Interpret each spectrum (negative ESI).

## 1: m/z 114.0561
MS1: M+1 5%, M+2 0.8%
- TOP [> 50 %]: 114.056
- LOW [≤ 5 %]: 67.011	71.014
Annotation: Likely formula C5H9NO2 ([M-H]-, ion C5H8NO2-). This scan alone may not settle the call. Estimated probability 0.80. It comes off at 14.2 min. Collision energy 40.
Annotated peaks: 114.056 precursor; 71.014 C3H3O2- loss of C2H5N

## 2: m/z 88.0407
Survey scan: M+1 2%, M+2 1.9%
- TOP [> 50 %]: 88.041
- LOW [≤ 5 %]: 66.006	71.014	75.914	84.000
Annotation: Tentative composition C3H6NO2-. It comes off at 14.4 min. Collision energy 40.

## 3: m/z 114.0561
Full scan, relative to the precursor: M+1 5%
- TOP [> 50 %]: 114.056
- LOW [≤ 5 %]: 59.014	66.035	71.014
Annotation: Likely formula C5H9NO2 ([M-H]-, ion C5H8NO2-). Estimated probability 0.89. It comes off at 14.4 min. Collision energy 40.
Annotated peaks: 114.056 precursor; 71.014 C3H3O2- loss of C2H5N; 66.035 C4H4N- loss of CH4O2; 59.014 C2H3O2- loss of C3H5N

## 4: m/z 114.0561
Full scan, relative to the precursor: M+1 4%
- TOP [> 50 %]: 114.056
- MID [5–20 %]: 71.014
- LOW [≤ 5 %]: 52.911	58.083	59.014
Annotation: Likely formula C5H9NO2 ([M-H]-, ion C5H8NO2-). Estimated probability 0.85. It comes off at 14.6 min. Collision energy 40.
Ranked candidates for C5H9NO2 [M-H]-: 2-aminocyclobutane-1-carboxylic acid, NC1CCC1C(=O)O (0.07); 3-(ethenylamino)propanoic acid, C=CNCCC(=O)O (0.04); none of these (0.89)
Annotated peaks: 114.056 precursor; 71.014 C3H3O2- loss of C2H5N; 59.014 C2H3O2- loss of C3H5N

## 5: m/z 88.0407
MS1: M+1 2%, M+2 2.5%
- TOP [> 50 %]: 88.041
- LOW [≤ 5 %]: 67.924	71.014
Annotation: Tentative composition C3H6NO2-. Estimated probability 0.73. It comes off at 14.8 min. Collision energy 40.
Ranked candidates for C3H7NO2 [M-H]-: Alanine, CC(N)C(=O)O (0.07); Lactamide, CC(O)C(N)=O (0.07); none of these (0.86)
Annotated peaks: 88.041 precursor; 71.014 C3H3O2- loss of NH3

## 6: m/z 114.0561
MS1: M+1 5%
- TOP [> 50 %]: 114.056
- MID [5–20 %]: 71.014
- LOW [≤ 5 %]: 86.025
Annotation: Likely formula C5H9NO2 ([M-H]-, ion C5H8NO2-). This scan alone may not settle the call. Estimated probability 0.92. It comes off at 15.0 min. Collision energy 40.
Ranked candidates for C5H9NO2 [M-H]-: 4-methylazetidine-2-carboxylic acid, CC1CC(C(=O)O)N1 (0.09); Allylglycine, C=CCC(N)C(=O)O (0.05); Proline, O=C(O)C1CCCN1 (0.04); none of these (0.82)
Annotated peaks: 114.056 precursor; 86.025 C3H4NO2- loss of C2H4; 71.014 C3H3O2- loss of C2H5N

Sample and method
Organism or sample type: Mus musculus
Acquired on: Thermo Q Exactive Orbitrap
Material: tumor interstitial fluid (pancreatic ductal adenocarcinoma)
Genotype: myeloid Arg1 knockout (LysM-Cre; Arg1fl/fl)
Run details: chromatography: HILIC; XBridge Amide (100 x 4.6mm,3.5um)
Data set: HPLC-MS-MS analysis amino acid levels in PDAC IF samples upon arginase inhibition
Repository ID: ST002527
